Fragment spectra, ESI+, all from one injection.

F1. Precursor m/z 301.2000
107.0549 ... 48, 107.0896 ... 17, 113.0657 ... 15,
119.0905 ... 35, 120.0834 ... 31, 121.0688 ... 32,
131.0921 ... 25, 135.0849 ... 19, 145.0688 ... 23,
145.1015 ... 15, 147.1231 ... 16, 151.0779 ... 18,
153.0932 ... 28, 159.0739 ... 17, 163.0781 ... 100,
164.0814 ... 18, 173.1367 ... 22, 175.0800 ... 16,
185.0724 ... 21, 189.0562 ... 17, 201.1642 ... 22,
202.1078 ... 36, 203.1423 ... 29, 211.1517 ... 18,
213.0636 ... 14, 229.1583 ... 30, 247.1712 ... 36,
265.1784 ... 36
Ion formula probably C16H29O5+. Much of the strong signal is not assigned to this ion. It comes off at 3.1 min.

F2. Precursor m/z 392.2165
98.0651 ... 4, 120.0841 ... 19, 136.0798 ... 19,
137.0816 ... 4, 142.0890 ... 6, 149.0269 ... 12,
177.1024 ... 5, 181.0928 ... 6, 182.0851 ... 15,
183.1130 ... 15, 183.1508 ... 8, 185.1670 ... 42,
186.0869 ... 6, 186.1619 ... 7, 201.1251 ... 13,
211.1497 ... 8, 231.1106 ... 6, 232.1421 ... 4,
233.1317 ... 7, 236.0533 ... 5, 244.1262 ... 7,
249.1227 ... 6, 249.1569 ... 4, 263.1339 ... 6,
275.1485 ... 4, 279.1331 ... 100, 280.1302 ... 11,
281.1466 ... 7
Ion formula probably C20H30N3O5+. A better scan would help confirm this. It comes off at 2.6 min.

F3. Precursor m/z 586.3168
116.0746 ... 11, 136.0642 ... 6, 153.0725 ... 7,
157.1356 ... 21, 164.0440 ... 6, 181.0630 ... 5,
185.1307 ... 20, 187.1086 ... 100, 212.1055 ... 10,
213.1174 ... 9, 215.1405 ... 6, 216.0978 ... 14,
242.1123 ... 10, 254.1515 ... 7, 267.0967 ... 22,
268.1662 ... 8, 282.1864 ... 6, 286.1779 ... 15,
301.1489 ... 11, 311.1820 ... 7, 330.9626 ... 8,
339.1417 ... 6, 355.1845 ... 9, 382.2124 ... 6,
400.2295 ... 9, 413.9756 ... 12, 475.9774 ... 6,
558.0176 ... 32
Ion C25H44N7O9+, likely [M+H]+ of C25H43N7O9; structure open. A better scan would help confirm this. It comes off at 2.3 min.
Peaks: 355.1845 = C12H27N4O8+; 282.1864 = C19H24NO+; 268.1662 = C13H22N3O3+; 254.1515 = C12H20N3O3+; 215.1405 = C10H19N2O3+; 187.1086 = C8H15N2O3+; 185.1307 = C9H17N2O2+; 181.0630 = C8H9N2O3+; 157.1356 = C8H17N2O+

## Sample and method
Sample origin: Trachymyrmex septentrionalis fungus garden with Trichoderma
Mass spectrometer: impact
Extract: dichloromethane-methanol 2:1
Material: fungus garden
Treatment: Trichoderma sp. JKS1879
Project: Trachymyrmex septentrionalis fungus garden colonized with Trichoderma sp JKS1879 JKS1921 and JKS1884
